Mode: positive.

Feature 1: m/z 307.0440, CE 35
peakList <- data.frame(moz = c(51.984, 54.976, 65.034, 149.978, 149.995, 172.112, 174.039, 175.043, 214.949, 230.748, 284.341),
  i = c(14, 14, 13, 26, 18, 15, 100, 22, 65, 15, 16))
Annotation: Ion formula probably C10H12KN4O5+. This ion alone may not settle the call. The spectrum may be mixed. Observed at 5.0 min.

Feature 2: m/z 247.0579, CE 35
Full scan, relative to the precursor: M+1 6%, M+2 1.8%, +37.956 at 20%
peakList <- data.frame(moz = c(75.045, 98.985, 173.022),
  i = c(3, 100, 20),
  annotation = c(NA, "H4O4P+ loss of C6H12O4", "C3H10O6P+ loss of C3H6O2"))
Annotation: Likely glycero-3-phospho-(1'-glycerol), O=P(O)(OCC(O)CO)OCC(O)CO (C6H15O8P, [M+H]+). Observed at 5.0 min.
Chance of each structure for C6H15O8P [M+H]+: glycero-3-phospho-(1'-glycerol), O=P(O)(OCC(O)CO)OCC(O)CO: 72%; O=P(O)(OCC(O)CO)OC(CO)CO: 4%; other: 24%

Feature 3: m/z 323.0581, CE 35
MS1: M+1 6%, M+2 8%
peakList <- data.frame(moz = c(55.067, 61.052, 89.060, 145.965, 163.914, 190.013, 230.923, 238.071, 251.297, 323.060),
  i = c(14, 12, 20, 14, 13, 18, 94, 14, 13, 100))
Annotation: Likely inorganic or metal-containing ion. This scan alone may not settle the call. Observed at 5.0 min.

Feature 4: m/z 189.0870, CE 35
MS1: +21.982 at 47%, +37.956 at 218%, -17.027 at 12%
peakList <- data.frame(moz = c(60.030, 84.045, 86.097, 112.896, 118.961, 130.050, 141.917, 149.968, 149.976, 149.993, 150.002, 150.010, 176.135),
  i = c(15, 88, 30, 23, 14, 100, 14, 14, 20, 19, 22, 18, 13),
  annotation = c(NA, "C4H6NO+ loss of C3H7NO3", "C5H12N+ loss of C2HNO4", NA, NA, "C5H8NO3+ loss of C2H5NO", NA, NA, NA, NA, NA, NA, NA))
Annotation: Tentatively Aceglutamide, CC(=O)NC(CCC(N)=O)C(=O)O (C7H12N2O4, [M+H]+). This scan alone may not settle the call. Observed at 5.0 min.
Chance of each structure for C7H12N2O4 [M+H]+: Aceglutamide, CC(=O)NC(CCC(N)=O)C(=O)O: 63%; other: 37%

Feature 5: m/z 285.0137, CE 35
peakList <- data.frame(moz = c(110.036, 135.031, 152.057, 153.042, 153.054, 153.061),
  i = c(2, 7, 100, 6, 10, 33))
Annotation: Composition C6H15KO8P+; not identified further. This ion alone may not settle the call. Much of the strong signal is not assigned to this ion. The spectrum may be mixed. Observed at 5.1 min.

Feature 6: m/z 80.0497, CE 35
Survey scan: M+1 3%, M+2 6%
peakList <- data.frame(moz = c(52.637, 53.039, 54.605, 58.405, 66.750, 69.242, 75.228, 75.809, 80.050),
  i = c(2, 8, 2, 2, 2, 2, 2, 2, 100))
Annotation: Composition C5H6N+; not identified further. This scan alone may not settle the call. Observed at 5.1 min.

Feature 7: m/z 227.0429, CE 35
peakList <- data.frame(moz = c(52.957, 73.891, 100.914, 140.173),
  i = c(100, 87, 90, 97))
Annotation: Likely inorganic or metal-containing ion. Observed at 5.1 min.

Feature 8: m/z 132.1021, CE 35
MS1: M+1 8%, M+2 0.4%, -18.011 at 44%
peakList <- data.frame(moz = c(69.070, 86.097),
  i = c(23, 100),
  annotation = c("C5H9+ loss of CH5NO2", "C5H12N+ loss of CH2O2"))
Annotation: C6H14NO2+; most likely C6H13NO2 as [M+H]+. No structure assigned. Class: Carboxylic acids and derivatives. Observed at 5.1 min.
Chance of each structure for C6H13NO2 [M+H]+: Isoleucine, CCC(C)C(N)C(=O)O: 48%; Leucine, CC(C)CC(N)C(=O)O: 11%; 2-hydroxy-3-methylpentanamide, CCC(C)C(O)C(N)=O: 7%; other: 34%

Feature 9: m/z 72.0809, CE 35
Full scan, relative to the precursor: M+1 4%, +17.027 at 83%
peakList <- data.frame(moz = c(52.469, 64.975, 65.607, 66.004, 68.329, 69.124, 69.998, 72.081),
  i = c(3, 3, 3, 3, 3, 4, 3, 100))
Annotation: Ion formula probably C4H10N+. Observed at 5.1 min.

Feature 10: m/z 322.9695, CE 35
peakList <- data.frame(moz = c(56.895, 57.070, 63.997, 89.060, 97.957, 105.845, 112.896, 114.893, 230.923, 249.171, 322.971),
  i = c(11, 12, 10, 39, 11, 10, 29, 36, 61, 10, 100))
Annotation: Likely inorganic or metal-containing ion. The spectrum may be mixed. Observed at 5.1 min.

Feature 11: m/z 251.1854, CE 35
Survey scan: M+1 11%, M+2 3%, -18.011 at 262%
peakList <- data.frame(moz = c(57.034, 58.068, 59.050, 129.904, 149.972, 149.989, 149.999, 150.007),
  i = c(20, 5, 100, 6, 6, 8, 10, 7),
  annotation = c("C3H5O+ loss of C9H22O4", NA, "C3H7O+ loss of C9H20O4", NA, NA, NA, NA, NA))
Annotation: Tentatively Tetrapropylene glycol, CC(O)COC(C)COC(C)COC(C)CO (C12H26O5, [M+H]+). This scan alone may not settle the call. Observed at 5.1 min.
Chance of each structure for C12H26O5 [M+H]+: Tetrapropylene glycol, CC(O)COC(C)COC(C)COC(C)CO: 66%; CC(O)COC(C)COCC(C)OCC(C)O: 5%; other: 29%

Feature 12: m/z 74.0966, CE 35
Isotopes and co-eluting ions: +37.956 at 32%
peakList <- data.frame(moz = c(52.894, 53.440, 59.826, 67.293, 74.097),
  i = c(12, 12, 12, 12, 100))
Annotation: Ion formula probably C4H12N+. This scan alone may not settle the call. Observed at 5.1 min.

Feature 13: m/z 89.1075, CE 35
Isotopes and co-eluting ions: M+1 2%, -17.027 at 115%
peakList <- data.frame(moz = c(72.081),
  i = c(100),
  annotation = c("C4H10N+ loss of NH3"))
Annotation: Likely Putrescine, NCCCCN (C4H12N2, [M+H]+). Class: Organonitrogen compounds. This scan alone may not settle the call. Observed at 5.1 min.
Chance of each structure for C4H12N2 [M+H]+: Putrescine, NCCCCN: 89%; other: 11%

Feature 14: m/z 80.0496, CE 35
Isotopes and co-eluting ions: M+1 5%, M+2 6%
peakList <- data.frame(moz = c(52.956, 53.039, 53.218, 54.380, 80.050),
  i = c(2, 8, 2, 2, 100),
  annotation = c(NA, "C4H5+ loss of HCN", NA, NA, "precursor"))
Annotation: Composition C5H6N+; not identified further. This scan alone may not settle the call. Observed at 5.2 min.

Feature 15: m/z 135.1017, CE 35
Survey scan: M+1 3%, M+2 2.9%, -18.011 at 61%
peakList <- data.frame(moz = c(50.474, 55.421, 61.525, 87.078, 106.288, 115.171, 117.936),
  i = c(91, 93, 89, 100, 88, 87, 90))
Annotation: Composition C6H15O3+; not identified further. This scan alone may not settle the call. Much of the strong signal is not assigned to this ion. Observed at 5.2 min.

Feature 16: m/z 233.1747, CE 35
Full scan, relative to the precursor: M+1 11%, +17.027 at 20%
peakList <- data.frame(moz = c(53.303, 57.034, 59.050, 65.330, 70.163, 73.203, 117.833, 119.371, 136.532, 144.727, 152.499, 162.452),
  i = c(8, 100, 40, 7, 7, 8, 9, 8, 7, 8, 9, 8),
  annotation = c(NA, "C3H5O+ loss of C9H20O3", "C3H7O+ loss of C9H18O3", NA, NA, NA, NA, NA, NA, NA, NA, NA))
Annotation: Composition C12H25O4+; not identified further. Observed at 5.2 min.

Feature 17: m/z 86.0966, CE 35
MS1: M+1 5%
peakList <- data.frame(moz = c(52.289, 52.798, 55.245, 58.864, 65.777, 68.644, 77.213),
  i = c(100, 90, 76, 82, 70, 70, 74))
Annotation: Ion formula probably C5H12N+. This scan alone may not settle the call. Much of the strong signal is not assigned to this ion. Observed at 5.2 min.

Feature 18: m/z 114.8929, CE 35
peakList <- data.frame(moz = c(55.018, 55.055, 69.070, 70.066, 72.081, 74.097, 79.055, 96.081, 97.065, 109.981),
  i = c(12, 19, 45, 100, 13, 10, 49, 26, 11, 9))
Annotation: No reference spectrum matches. No formula scored well. The spectrum may be mixed. Observed at 5.2 min.

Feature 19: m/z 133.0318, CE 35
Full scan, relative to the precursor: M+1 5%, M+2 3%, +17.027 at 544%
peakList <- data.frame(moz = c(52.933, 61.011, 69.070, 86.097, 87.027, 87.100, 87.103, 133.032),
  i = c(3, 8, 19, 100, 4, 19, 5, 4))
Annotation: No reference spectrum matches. No formula scored well. Observed at 5.2 min.

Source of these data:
Species: Vibrio cholerae
Mass spectrometer: Thermo Fusion Orbitrap
Study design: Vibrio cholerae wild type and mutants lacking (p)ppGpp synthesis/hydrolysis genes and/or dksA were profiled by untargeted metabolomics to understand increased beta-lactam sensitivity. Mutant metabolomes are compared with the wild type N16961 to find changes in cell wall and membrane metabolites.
Strain: N16961 background
Material: bacterial cells
Method: hilic pos
Run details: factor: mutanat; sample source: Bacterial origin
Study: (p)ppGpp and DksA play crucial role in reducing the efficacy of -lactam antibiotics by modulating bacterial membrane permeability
